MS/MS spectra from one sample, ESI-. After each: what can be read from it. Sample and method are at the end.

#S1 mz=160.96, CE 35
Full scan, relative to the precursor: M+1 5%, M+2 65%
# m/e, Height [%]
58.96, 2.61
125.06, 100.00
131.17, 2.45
Best ion formula, uncertain: C6H3Cl2O-. This scan alone may not settle the call. Eluted at 2497 s.

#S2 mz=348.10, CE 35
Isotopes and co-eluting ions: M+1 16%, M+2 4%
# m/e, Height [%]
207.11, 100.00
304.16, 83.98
Best ion formula, uncertain: C16H18N3O4S-. This scan alone may not settle the call. Eluted at 2498 s.

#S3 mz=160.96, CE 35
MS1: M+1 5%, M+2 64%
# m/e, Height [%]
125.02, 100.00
Best ion formula, uncertain: C6H3Cl2O-. This scan alone may not settle the call. Eluted at 2498 s.

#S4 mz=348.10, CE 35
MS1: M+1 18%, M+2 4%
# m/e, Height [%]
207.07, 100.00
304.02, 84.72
Tentatively Ampicillin, CC1(C)SC2C(NC(=O)C(N)c3ccccc3)C(=O)N2C1C(=O)O or a related isomer (C16H19N3O4S, [M-H]-). This scan alone may not settle the call. Confidence 0.56. Eluted at 2500 s.
Possible structures for C16H19N3O4S [M-H]- (probability): Ampicillin, CC1(C)SC2C(NC(=O)C(N)c3ccccc3)C(=O)N2C1C(=O)O, p=0.56; CC1(C)SC2CN(NC(=O)Cc3ccccc3)C(=O)N2C1C(=O)O, p=0.06; Penicillin T, CC1(C)SC2C(NC(=O)Cc3ccc(N)cc3)C(=O)N2C1C(=O)O, p=0.06; cephradine, CC1=C(C(=O)O)N2C(=O)C(NC(=O)C(N)C3=CCC=CC3)C2SC1, p=0.04; other, p=0.28

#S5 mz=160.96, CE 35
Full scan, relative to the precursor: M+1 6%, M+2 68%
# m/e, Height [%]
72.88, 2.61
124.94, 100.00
Likely inorganic or metal-containing ion. Confidence 0.65. Eluted at 2500 s.

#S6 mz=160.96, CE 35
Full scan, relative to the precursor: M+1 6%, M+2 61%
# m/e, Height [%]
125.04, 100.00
Best ion formula, uncertain: C6H3Cl2O-. This scan alone may not settle the call. Eluted at 2502 s.

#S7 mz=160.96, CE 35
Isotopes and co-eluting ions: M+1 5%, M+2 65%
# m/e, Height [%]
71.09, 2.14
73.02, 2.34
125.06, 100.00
Best ion formula, uncertain: C6H3Cl2O-. This scan alone may not settle the call. Eluted at 2504 s.

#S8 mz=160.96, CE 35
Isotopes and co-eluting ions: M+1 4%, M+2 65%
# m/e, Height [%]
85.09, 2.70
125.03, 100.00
Best ion formula, uncertain: C6H3Cl2O-. Possibly formed in the source. Eluted at 2507 s.

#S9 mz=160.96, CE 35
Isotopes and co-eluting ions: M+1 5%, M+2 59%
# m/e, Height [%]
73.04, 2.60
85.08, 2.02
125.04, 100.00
Ion formula C6H3Cl2O-; adduct and structure open. This scan alone may not settle the call. Eluted at 2509 s.

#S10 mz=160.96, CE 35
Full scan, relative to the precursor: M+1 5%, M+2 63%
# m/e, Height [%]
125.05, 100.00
Ion formula C6H3Cl2O-; adduct and structure open. This scan alone may not settle the call. Eluted at 2511 s.

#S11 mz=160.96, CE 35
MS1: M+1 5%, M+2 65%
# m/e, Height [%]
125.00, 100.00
Ion formula C6H3Cl2O-; adduct and structure open. This scan alone may not settle the call. Eluted at 2512 s.

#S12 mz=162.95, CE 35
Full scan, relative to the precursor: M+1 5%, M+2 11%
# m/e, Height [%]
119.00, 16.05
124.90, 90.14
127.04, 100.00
Best ion formula, uncertain: C6H3Cl2O-. What was isolated is the M+2 isotope of that ion. Eluted at 2513 s.

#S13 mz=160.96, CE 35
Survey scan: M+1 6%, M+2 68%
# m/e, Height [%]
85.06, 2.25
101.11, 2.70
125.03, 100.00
Ion formula C6H3Cl2O-; adduct and structure open. This scan alone may not settle the call. Eluted at 2514 s.

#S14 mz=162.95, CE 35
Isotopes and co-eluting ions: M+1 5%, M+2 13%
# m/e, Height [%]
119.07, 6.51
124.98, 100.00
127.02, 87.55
Best ion formula, uncertain: C6H3Cl2O-. What was isolated is the M+2 isotope of that ion. Eluted at 2515 s.

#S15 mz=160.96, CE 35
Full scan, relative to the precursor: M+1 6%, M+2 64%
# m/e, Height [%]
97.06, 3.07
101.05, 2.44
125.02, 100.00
Ion formula C6H3Cl2O-; adduct and structure open. This scan alone may not settle the call. Eluted at 2516 s.

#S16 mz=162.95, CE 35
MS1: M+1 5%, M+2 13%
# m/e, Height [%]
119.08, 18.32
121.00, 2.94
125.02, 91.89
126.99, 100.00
Best ion formula, uncertain: C6H3Cl2O-. What was isolated is the M+2 isotope of that ion. Eluted at 2517 s.

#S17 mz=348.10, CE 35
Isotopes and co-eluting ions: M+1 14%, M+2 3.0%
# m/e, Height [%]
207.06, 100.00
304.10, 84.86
Tentatively Ampicillin, CC1(C)SC2C(NC(=O)C(N)c3ccccc3)C(=O)N2C1C(=O)O or a related isomer (C16H19N3O4S, [M-H]-). This scan alone may not settle the call. Confidence 0.56. Eluted at 2517 s.
Possible structures for C16H19N3O4S [M-H]- (probability): Ampicillin, CC1(C)SC2C(NC(=O)C(N)c3ccccc3)C(=O)N2C1C(=O)O, p=0.56; CC1(C)SC2CN(NC(=O)Cc3ccccc3)C(=O)N2C1C(=O)O, p=0.06; Penicillin T, CC1(C)SC2C(NC(=O)Cc3ccc(N)cc3)C(=O)N2C1C(=O)O, p=0.06; cephradine, CC1=C(C(=O)O)N2C(=O)C(NC(=O)C(N)C3=CCC=CC3)C2SC1, p=0.04; other, p=0.28

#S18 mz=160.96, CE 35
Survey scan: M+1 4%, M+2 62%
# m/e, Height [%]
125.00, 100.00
Ion formula C6H3Cl2O-; adduct and structure open. This scan alone may not settle the call. Eluted at 2518 s.

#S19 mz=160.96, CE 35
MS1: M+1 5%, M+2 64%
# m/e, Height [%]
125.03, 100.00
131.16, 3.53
Ion formula C6H3Cl2O-; adduct and structure open. This scan alone may not settle the call. Eluted at 2520 s.

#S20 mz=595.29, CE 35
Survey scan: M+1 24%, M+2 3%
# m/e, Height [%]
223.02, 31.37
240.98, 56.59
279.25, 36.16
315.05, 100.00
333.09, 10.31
A weak lead: LPI 18:2, C27H49O12P, [M-H]-. Confidence 0.55. Eluted at 2521 s.

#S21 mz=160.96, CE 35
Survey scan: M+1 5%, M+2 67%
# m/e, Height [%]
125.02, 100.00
Ion formula C6H3Cl2O-; adduct and structure open. This scan alone may not settle the call. Eluted at 2522 s.

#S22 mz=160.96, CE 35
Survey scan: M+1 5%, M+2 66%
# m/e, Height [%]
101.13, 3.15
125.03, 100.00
Ion formula C6H3Cl2O-; adduct and structure open. This scan alone may not settle the call. Eluted at 2523 s.

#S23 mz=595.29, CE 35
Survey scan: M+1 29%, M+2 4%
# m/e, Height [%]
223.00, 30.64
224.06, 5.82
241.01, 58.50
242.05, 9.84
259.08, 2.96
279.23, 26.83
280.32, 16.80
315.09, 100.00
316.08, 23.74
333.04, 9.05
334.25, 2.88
Best ion formula, uncertain: C27H48O12P-. Eluted at 2525 s.

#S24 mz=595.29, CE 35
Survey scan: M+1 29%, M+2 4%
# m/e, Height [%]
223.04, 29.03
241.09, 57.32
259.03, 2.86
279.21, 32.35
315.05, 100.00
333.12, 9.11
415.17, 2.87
A weak lead: LPI 18:2, C27H49O12P, [M-H]-. Confidence 0.55. Eluted at 2526 s.

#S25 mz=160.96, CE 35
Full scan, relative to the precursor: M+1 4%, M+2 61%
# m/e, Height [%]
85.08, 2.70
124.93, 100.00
Ion formula C6H3Cl2O-; adduct and structure open. This scan alone may not settle the call. Eluted at 2528 s.

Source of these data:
Listed for the study as a whole: Jatropha curcas, blank sample
Acquired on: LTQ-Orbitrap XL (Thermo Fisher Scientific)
Sample: tissue: fruit; organism: Jatropha curcas; dev stage: stage 1 (female flower-buds)
Project: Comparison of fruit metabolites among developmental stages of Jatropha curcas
